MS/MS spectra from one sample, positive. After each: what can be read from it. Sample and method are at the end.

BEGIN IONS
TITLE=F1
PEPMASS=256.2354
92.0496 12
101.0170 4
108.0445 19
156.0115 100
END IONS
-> Unassigned. RT 8.2 min.

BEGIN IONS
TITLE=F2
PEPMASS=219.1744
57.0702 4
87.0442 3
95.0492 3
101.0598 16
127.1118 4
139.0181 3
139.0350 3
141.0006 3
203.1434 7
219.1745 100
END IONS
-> C15H23O+; most likely C15H22O as [M+H]+. No structure assigned. RT 7.1 min.

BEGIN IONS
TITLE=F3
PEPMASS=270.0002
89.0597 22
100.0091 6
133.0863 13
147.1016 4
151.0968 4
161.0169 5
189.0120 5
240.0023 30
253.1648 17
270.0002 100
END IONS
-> Small ions: 89.0597 C4H9O2+. Possible markers: 89.0597 (polyethylene glycol unit). RT 8.1 min.

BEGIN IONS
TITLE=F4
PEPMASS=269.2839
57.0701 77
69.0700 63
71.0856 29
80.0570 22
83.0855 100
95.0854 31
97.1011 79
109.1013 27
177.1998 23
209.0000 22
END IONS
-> A weak lead: FOH 18:1, C18H36O, [M+H]+. Estimated probability 0.60. RT 7.1 min.
Peak formulas, by exact mass: m/z 109.1013 C8H13+ (C10H24O lost) | m/z 97.1011 C7H13+ (C11H24O lost) | m/z 95.0854 C7H11+ (C11H26O lost) | m/z 83.0855 C6H11+ (C12H26O lost) | m/z 71.0856 C5H11+ (C13H26O lost) | m/z 69.0700 C5H9+ | m/z 57.0701 C4H9+

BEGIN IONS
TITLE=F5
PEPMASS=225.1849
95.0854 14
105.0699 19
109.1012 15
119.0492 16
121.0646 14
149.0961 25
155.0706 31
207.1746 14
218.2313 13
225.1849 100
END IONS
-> Composition C14H25O2+; not identified further. Estimated probability 0.96. RT 7.1 min.
Peak formulas, by exact mass: m/z 225.1849 C14H25O2+ (precursor) | m/z 207.1746 C14H23O+ (H2O lost) | m/z 121.0646 C8H9O+ (C6H16O lost) | m/z 109.1012 C8H13+ (C6H12O2 lost) | m/z 105.0699 C8H9+ (C6H16O2 lost) | m/z 95.0854 C7H11+ (C7H14O2 lost)

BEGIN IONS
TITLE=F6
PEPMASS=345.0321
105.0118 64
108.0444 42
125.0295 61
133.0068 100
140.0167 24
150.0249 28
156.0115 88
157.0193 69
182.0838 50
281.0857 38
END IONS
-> Small ions: 108.0444 C6H6NO+. Formula candidates: C11H13N4O5S2+, score 0.47. RT 8.2 min.

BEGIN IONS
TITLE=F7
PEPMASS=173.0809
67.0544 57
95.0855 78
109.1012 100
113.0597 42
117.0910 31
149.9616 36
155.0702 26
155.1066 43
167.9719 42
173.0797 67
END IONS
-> Composition C8H13O4+; not identified further. Estimated probability 0.99. RT 7.4 min.
Peak formulas, by exact mass: m/z 173.0797 C8H13O4+ (precursor) | m/z 155.0702 C8H11O3+ (H2O lost) | m/z 117.0910 C6H13O2+ (C2O2 lost) | m/z 113.0597 C6H9O2+ (C2H4O2 lost) | m/z 95.0855 C7H11+ (CH2O4 lost) | m/z 67.0544 C5H7+ (C3H6O4 lost)

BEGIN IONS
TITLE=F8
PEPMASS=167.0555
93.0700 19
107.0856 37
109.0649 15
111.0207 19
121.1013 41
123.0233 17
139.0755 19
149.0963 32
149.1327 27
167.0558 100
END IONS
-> Unknown. RT 7.8 min.

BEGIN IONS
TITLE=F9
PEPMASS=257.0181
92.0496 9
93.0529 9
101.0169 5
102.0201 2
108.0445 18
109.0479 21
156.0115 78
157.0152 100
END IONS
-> No annotation. RT 8.2 min.

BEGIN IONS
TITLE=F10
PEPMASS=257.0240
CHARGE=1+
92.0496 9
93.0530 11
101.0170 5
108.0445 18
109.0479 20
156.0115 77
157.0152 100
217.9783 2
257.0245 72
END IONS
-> Small ions: 108.0445 C6H6NO+, 92.0496 C6H6N+. RT 8.2 min.

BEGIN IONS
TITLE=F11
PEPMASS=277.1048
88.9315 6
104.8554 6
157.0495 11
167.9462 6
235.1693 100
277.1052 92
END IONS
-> Ion formula probably C10H22KO6+. Another ion of the same compound would help confirm this. RT 7.4 min.

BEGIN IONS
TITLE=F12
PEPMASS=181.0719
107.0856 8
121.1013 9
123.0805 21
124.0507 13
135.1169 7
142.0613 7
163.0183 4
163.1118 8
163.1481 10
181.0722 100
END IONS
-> Ion formula probably C7H9N4O2+. The call may need more than this one scan. RT 7.4 min.

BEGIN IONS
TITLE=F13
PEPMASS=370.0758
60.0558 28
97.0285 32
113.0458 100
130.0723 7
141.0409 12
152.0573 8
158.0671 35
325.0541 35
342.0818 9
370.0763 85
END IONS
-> Precursor loses CH3NO to 325.0541. Small ions: 97.0285 C5H5O2+. RT 6.9 min.

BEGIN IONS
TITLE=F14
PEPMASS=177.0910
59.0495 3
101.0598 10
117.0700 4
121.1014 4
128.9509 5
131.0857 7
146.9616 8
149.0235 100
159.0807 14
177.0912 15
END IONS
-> Composition C11H13O2+; not identified further. Much of the strong signal is not assigned to this ion. RT 7.8 min.

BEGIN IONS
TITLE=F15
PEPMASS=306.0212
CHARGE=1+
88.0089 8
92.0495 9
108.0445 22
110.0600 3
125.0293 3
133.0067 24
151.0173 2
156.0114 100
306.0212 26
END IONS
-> Formula candidates: C9H12N3O5S2+, score 0.87. Top candidate: [M+H]+ of C9H11N3O5S2. If C9H12N3O5S2+: fragment formulas: 156.0114 C6H6NO2S+, 133.0067 C3H5N2O2S+, 108.0445 C6H6NO+, 92.0495 C6H6N+. RT 8.1 min.

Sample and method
This injection: run type: pooled QC; method: laboratory 24
Dataset: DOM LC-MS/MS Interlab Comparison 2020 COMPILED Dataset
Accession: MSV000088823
